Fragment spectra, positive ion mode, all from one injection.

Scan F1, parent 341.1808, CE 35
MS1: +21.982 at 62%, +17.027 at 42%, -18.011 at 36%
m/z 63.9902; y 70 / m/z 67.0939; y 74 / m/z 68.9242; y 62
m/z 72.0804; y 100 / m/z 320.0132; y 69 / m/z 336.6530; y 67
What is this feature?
Best ion formula, uncertain: C15H25N4O5+. Another ion of the same compound would help confirm this. Some main peaks are unassigned, so the spectrum may be mixed. tR 3.9 min.

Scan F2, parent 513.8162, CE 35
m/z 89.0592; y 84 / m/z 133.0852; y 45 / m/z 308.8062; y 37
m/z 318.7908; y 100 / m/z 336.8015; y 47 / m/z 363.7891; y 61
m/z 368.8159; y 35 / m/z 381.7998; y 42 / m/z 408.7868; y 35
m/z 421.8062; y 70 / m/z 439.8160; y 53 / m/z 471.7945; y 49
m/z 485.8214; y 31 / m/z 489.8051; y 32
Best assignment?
Likely inorganic or metal-containing ion. The spectrum may be mixed. tR 3.7 min.

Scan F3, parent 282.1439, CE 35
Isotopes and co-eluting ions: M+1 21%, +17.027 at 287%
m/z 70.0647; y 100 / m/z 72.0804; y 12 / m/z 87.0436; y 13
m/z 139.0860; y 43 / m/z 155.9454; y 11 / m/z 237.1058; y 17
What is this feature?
Best ion formula, uncertain: C13H20N3O4+. tR 3.7 min.
Peak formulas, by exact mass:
139.0860: C7H11N2O+
87.0436: C4H7O2+
72.0804: C4H10N+
70.0647: C4H8N+

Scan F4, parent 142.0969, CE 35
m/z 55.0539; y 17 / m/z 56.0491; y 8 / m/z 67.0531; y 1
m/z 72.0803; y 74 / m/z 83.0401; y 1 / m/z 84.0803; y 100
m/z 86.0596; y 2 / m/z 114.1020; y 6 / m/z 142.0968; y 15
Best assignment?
Likely formula C6H11N3O ([M+H]+, ion C6H12N3O+). The spectrum may be mixed. tR 3.8 min.
Candidates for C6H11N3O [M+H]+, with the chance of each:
2-amino-4-propan-2-yl-1,4-dihydroimidazol-5-one, CC(C)C1N=C(N)NC1=O (0.04)
2-amino-4-propyl-1,4-dihydroimidazol-5-one, CCCC1N=C(N)NC1=O (0.03)
4-amino-5-ethyl-5-methyl-1H-imidazol-2-one, CCC1(C)NC(=O)N=C1N (0.03)
2-amino-4-ethyl-4-methyl-1H-imidazol-5-one, CCC1(C)N=C(N)NC1=O (0.03)
something else (0.87)
Peak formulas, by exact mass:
142.0968: C6H12N3O+ precursor
114.1020: C5H12N3+
84.0803: C5H10N+
72.0803: C4H10N+
56.0491: C3H6N+
55.0539: C4H7+

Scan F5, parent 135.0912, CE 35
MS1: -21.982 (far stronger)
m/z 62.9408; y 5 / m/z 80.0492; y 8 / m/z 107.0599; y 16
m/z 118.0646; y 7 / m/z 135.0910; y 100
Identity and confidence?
Likely formula C8H10N2 ([M+H]+, ion C8H11N2+). tR 3.9 min.
Peak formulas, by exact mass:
135.0910: C8H11N2+ precursor
118.0646: C8H8N+
107.0599: C6H7N2+
80.0492: C5H6N+

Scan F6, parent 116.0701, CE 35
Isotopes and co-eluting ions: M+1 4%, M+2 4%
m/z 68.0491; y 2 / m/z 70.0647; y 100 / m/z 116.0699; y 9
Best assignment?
[M+H]+ of C5H9NO2; probably Proline, O=C(O)C1CCCN1 or a near isomer. Likely class: Carboxylic acids and derivatives. tR 4.0 min.
Candidates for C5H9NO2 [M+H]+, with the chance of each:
Proline, O=C(O)C1CCCN1 (0.38)
2-(prop-1-enylamino)acetic acid, CC=CNCC(=O)O (0.03)
something else (0.59)
Peak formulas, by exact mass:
116.0699: C5H10NO2+ precursor
70.0647: C4H8N+

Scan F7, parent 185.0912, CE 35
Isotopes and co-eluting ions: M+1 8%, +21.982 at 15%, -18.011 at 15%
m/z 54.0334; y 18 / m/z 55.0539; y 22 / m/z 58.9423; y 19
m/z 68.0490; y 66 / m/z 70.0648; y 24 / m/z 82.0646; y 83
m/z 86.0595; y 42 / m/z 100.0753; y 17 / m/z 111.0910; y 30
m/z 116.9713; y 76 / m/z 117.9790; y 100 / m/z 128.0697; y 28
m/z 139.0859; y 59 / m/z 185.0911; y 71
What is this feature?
Best ion formula, uncertain: C8H13N2O3+. tR 3.6 min.
Candidates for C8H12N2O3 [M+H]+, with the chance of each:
1-(2-cyanoethyl)-1-oxidopyrrolidin-1-ium-2-carboxylic acid, N#CCC[N+]1([O-])CCCC1C(=O)O (0.08)
CN1CC(=O)N2CC(O)CC2C1=O (0.06)
something else (0.86)
Peak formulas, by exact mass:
185.0911: C8H13N2O3+ precursor
139.0859: C7H11N2O+
128.0697: C6H10NO2+
111.0910: C6H11N2+
100.0753: C5H10NO+
86.0595: C4H8NO+
82.0646: C5H8N+
70.0648: C4H8N+
68.0490: C4H6N+
55.0539: C4H7+
54.0334: C3H4N+

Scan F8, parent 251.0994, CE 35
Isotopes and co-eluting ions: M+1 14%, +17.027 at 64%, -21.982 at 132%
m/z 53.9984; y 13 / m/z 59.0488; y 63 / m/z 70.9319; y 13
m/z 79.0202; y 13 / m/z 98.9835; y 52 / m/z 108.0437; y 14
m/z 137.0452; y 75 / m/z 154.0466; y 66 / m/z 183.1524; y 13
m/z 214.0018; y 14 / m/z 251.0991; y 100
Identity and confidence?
Composition C10H16N2NaO4+; not identified further. Likely class: Carboxylic acids and derivatives. Another ion of the same compound would help confirm this. tR 3.8 min.
Peak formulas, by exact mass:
251.0991: C10H16N2NaO4+ precursor
154.0466: C5H9NNaO3+
108.0437: C6H6NO+
59.0488: C3H7O+

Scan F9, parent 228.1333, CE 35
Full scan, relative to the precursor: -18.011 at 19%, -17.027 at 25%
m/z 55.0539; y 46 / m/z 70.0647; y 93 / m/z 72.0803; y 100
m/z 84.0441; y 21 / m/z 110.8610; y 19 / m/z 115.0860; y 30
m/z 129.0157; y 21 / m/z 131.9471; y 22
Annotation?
Best ion formula, uncertain: C10H18N3O3+. tR 3.6 min.
Peak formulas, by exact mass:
129.0157: C3H3N3O3+•
115.0860: C5H11N2O+
84.0441: C4H6NO+
72.0803: C4H10N+
70.0647: C4H8N+
55.0539: C4H7+

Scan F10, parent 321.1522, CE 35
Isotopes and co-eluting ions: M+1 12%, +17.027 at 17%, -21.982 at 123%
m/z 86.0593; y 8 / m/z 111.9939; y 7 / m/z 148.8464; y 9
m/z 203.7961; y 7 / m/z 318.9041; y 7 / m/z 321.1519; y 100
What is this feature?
Composition C13H22N4NaO4+; not identified further. Another ion of the same compound would help confirm this. tR 3.6 min.

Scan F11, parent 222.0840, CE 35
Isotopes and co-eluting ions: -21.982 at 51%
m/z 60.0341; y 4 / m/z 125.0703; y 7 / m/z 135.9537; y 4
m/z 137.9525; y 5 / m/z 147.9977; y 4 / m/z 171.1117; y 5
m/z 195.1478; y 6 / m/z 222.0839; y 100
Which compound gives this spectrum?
Composition C8H13N3NaO3+; not identified further. Another ion of the same compound would help confirm this. tR 3.9 min.

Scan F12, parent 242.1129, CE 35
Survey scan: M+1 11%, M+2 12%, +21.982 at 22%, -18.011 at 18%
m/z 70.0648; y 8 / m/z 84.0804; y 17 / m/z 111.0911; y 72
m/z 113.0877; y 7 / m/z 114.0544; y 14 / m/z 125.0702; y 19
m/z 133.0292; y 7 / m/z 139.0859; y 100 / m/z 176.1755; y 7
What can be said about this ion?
Likely formula C10H15N3O4 ([M+H]+, ion C10H16N3O4+). Likely class: Carboxylic acids and derivatives. tR 3.7 min.
Peak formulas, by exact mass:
139.0859: C7H11N2O+
125.0702: C6H9N2O+
114.0544: C5H8NO2+
111.0911: C6H11N2+
84.0804: C5H10N+
70.0648: C4H8N+

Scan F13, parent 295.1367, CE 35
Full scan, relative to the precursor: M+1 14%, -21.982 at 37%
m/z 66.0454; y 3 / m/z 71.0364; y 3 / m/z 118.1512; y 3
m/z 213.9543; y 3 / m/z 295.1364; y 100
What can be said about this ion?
Likely formula C11H20N4O4 ([M+Na]+, ion C11H20N4NaO4+). Another ion of the same compound would help confirm this. tR 3.6 min.

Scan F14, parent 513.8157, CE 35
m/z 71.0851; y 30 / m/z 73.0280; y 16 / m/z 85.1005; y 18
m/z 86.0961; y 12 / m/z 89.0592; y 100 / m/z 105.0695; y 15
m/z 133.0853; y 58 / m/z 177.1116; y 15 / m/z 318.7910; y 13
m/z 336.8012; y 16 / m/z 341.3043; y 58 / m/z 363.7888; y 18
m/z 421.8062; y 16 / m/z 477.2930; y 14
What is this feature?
Likely inorganic or metal-containing ion. This scan alone may not settle the call. The spectrum may be mixed. tR 3.8 min.

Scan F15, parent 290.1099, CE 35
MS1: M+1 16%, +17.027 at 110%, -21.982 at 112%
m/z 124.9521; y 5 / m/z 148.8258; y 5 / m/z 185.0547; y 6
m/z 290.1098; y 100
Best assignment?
Composition C12H17N3NaO4+; not identified further. Another ion of the same compound would help confirm this. tR 3.7 min.

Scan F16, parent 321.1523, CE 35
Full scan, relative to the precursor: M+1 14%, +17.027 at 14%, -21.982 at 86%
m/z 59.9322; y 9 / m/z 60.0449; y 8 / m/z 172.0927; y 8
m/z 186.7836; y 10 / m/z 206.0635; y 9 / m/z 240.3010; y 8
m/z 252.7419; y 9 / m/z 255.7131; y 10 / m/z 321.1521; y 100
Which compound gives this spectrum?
Composition C13H22N4NaO4+; not identified further. Another ion of the same compound would help confirm this. tR 3.7 min.

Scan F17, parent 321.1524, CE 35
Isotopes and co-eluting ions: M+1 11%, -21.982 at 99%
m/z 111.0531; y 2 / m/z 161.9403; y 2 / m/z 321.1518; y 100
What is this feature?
Composition C13H22N4NaO4+; not identified further. Another ion of the same compound would help confirm this. tR 3.6 min.

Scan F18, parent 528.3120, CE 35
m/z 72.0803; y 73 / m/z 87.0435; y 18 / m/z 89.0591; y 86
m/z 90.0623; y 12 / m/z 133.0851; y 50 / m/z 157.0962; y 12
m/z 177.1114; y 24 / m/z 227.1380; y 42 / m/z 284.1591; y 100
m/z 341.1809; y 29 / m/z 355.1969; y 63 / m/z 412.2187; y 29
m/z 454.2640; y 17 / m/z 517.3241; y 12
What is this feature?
Not annotated. The spectrum may be mixed. tR 3.6 min.

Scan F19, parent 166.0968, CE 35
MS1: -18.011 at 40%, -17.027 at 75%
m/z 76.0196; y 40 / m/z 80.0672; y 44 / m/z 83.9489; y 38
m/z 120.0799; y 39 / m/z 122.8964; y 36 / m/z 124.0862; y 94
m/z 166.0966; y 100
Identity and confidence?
Composition C8H12N3O+; not identified further. This scan alone may not settle the call. tR 4.0 min.

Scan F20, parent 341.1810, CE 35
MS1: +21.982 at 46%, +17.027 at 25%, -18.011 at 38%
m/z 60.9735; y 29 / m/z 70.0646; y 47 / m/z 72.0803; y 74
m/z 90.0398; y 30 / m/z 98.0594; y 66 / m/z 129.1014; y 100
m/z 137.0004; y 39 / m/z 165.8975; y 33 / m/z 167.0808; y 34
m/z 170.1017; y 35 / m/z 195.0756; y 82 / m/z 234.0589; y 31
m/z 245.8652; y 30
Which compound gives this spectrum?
Best ion formula, uncertain: C15H25N4O5+. Another ion of the same compound would help confirm this. tR 4.0 min.
Peak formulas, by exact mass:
195.0756: C9H11N2O3+
167.0808: C8H11N2O2+
129.1014: C6H13N2O+
98.0594: C5H8NO+
72.0803: C4H10N+
70.0646: C4H8N+

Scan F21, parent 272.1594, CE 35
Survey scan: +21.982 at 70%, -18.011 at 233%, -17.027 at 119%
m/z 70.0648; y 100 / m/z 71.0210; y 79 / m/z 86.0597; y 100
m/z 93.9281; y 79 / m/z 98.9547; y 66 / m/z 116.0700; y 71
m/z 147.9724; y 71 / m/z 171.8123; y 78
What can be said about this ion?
Best ion formula, uncertain: C12H22N3O4+. Some main peaks are unassigned, so the spectrum may be mixed. tR 3.8 min.

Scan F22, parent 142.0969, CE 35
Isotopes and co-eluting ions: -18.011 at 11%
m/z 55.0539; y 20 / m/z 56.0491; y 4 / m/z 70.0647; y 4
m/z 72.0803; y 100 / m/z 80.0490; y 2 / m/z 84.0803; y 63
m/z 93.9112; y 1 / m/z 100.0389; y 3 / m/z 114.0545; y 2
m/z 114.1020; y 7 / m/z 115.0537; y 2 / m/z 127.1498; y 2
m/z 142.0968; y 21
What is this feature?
Likely formula C6H11N3O ([M+H]+, ion C6H12N3O+). tR 3.9 min.
Candidates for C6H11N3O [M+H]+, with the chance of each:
2-amino-4-propan-2-yl-1,4-dihydroimidazol-5-one, CC(C)C1N=C(N)NC1=O (0.04)
2-amino-4-propyl-1,4-dihydroimidazol-5-one, CCCC1N=C(N)NC1=O (0.03)
4-amino-5-ethyl-5-methyl-1H-imidazol-2-one, CCC1(C)NC(=O)N=C1N (0.03)
2-amino-4-ethyl-4-methyl-1H-imidazol-5-one, CCC1(C)N=C(N)NC1=O (0.03)
something else (0.87)
Peak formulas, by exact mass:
142.0968: C6H12N3O+ precursor
114.1020: C5H12N3+
84.0803: C5H10N+
72.0803: C4H10N+
55.0539: C4H7+

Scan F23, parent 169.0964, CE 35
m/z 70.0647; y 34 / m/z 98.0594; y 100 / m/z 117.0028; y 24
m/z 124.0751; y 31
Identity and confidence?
Likely formula C8H12N2O2 ([M+H]+, ion C8H13N2O2+). The spectrum may be mixed. tR 3.6 min.
Candidates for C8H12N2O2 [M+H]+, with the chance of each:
Cyclo(-Ala-Pro), CC1N=C(O)C2CCCN2C1=O (0.36)
4-(dimethylaminomethylidene)piperidine-2,3-dione, CN(C)C=C1CCNC(=O)C1=O (0.03)
something else (0.61)
Peak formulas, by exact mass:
124.0751: C7H10NO+
98.0594: C5H8NO+
70.0647: C4H8N+

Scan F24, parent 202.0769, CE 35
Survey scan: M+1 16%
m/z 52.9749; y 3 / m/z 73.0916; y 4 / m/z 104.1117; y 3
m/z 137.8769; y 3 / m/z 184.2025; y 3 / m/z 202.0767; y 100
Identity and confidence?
Likely inorganic or metal-containing ion. This scan alone may not settle the call. tR 3.6 min.

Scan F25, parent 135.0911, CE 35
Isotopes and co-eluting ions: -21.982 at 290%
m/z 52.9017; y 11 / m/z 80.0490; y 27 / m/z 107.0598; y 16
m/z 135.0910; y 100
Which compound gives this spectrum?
Likely formula C8H10N2 ([M+H]+, ion C8H11N2+). tR 4.0 min.
Candidates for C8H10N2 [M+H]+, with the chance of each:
3-ethyl-5-methyl-3H-pyrrole-2-carbonitrile, CCC1C=C(C)N=C1C#N (0.07)
3-(azetidin-1-yl)pyridine, c1cncc(N2CCC2)c1 (0.03)
1,2,3,4-tetrahydro-1,8-naphthyridine, c1cnc2c(c1)CCCN2 (0.03)
N-pyridin-3-ylpropan-1-imine, CCC=Nc1cccnc1 (0.03)
something else (0.84)
Peak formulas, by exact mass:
135.0910: C8H11N2+ precursor
107.0598: C6H7N2+
80.0490: C5H6N+

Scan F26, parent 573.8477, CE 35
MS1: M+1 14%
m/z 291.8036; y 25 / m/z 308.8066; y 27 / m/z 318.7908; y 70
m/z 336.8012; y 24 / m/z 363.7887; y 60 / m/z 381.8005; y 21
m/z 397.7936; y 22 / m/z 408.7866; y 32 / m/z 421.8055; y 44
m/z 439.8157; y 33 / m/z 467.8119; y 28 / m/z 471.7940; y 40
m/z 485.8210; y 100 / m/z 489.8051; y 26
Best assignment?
Likely inorganic or metal-containing ion. tR 3.7 min.

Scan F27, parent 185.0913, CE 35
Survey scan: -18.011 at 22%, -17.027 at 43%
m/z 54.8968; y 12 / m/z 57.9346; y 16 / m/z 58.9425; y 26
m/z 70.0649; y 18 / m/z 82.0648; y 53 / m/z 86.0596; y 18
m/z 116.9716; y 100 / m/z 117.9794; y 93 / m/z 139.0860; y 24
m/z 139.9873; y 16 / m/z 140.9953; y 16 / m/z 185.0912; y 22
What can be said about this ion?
Best ion formula, uncertain: C8H13N2O3+. Some main peaks are unassigned, so the spectrum may be mixed. tR 3.6 min.

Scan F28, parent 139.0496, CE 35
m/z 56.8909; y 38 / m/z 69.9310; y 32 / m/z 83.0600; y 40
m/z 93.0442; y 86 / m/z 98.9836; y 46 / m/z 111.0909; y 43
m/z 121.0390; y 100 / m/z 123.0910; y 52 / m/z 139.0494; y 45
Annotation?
[M+H]+ of C6H6N2O2; best candidate, uncertain: Urocanic acid, O=C(O)C=Cc1cnc[nH]1. This scan alone may not settle the call. The spectrum may be mixed. tR 3.7 min.
Candidates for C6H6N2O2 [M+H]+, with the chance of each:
Urocanic acid, O=C(O)C=Cc1cnc[nH]1 (0.57)
4-aminonicotinic acid, Nc1ccncc1C(=O)O (0.03)
Nicoxamat, O=C(NO)c1cccnc1 (0.03)
something else (0.37)
Peak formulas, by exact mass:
139.0494: C6H7N2O2+ precursor
121.0390: C6H5N2O+
93.0442: C5H5N2+
83.0600: C4H7N2+

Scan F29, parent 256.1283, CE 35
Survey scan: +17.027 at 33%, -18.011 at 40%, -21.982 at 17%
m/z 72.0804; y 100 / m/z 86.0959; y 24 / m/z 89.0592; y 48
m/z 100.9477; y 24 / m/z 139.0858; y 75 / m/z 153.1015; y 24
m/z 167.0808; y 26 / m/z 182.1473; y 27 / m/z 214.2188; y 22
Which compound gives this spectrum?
Best ion formula, uncertain: C11H18N3O4+. tR 3.7 min.
Peak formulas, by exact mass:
167.0808: C8H11N2O2+
153.1015: C8H13N2O+
139.0858: C7H11N2O+
89.0592: C4H9O2+
86.0959: C5H12N+
72.0804: C4H10N+

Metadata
Source: Homo sapiens
Acquired on: Obitrap ID-X Tribrid
Study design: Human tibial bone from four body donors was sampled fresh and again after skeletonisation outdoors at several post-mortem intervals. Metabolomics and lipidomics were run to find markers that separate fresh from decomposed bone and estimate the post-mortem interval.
Decomposition stage: Fresh
Clinical group: deceased body donor
Time: 2-10 days (fresh, pre-placement)
Material: tibial bone
Method: HILIC, positive ESI, metabolomics
Title: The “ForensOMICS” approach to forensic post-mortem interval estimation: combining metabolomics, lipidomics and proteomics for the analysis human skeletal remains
